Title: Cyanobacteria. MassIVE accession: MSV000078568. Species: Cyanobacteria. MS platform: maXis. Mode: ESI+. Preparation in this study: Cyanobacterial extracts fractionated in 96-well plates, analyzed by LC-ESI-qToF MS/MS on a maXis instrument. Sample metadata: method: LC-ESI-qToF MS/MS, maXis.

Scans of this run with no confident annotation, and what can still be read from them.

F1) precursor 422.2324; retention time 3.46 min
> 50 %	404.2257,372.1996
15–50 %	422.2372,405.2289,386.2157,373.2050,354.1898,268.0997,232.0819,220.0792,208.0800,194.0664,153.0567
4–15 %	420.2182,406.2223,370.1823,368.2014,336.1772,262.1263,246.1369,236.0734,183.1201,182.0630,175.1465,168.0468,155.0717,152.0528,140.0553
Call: Best ion formula, uncertain: C23H36NO4S+. (p = 0.59).
Peaks:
  152.0528 = C8H10NS+
  153.0567 = C5H13O3S+
  155.0717 = C8H11O3+
  168.0468 = C8H10NOS+
  175.1465 = C13H19+
  182.0630 = C9H12NOS+
  183.1201 = C11H19S+
  208.0800 = C11H14NOS+
  220.0792 = C12H14NOS+
  236.0734 = C12H14NO2S+ (loss of C11H22O2)
  262.1263 = C15H20NOS+ (loss of C8H16O3)
  268.0997 = C13H18NO3S+ (loss of C10H18O)
  336.1772 = C22H26NS+ (loss of CH10O4)
  354.1898 = C22H28NOS+ (loss of CH8O3)
  370.1823 = C22H28NO2S+ (loss of CH8O2)
  372.1996 = C22H30NO2S+ (loss of CH6O2)
  386.2157 = C23H32NO2S+ (loss of 2 H2O)
  404.2257 = C23H34NO3S+ (loss of H2O)
  422.2372 = C23H36NO4S+ (precursor)

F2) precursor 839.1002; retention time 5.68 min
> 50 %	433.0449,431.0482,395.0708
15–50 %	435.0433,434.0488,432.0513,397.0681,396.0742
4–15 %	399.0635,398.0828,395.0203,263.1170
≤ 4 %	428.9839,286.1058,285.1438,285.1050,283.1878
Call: Best ion formula, uncertain: C34H46Cl6N4NaO2S2+.

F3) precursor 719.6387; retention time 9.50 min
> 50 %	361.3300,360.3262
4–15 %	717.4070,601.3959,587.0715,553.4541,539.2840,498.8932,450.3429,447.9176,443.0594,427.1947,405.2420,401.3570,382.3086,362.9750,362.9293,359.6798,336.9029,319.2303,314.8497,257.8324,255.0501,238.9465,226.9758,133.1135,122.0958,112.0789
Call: Best ion formula, uncertain: C48H83N2O2+. A better scan would help confirm this. (p = 0.76).
Peaks:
  122.0958 = C8H12N+
  360.3262 = C24H42NO+
  382.3086 = C26H40NO+
  401.3570 = C26H45N2O+

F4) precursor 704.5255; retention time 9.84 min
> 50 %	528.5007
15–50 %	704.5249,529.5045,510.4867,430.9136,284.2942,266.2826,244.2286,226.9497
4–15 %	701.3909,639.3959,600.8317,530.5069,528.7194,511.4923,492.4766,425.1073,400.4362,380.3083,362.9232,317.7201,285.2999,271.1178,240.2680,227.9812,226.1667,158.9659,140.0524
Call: [M+H]+ of C38H73NO10; a weak lead is Alpha-Galactouronosylceramide II, CCCCCCCCCCCCCCCC(O)C(COC1OC(C(=O)O)C(O)C(O)C1O)NC(=O)C(O)CCCCCCCCCCCC or something close to it. (p = 0.68).
Structure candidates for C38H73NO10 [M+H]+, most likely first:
  68% Alpha-Galactouronosylceramide II, CCCCCCCCCCCCCCCC(O)C(COC1OC(C(=O)O)C(O)C(O)C1O)NC(=O)C(O)CCCCCCCCCCCC
  32% none of these
Peaks:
  240.2680 = C16H34N+
  244.2286 = C14H30NO2+
  266.2826 = C18H36N+
  271.1178 = C13H19O6+
  284.2942 = C18H38NO+
  492.4766 = C32H62NO2+
  510.4867 = C32H64NO3+ (loss of C6H10O7)
  528.5007 = C32H66NO4+ (loss of C6H8O6)
  704.5249 = C38H74NO10+ (precursor)

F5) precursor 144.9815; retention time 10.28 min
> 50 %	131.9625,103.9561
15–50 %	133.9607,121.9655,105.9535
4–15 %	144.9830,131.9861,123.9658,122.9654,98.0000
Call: Likely inorganic or metal-containing ion. (p = 0.80)
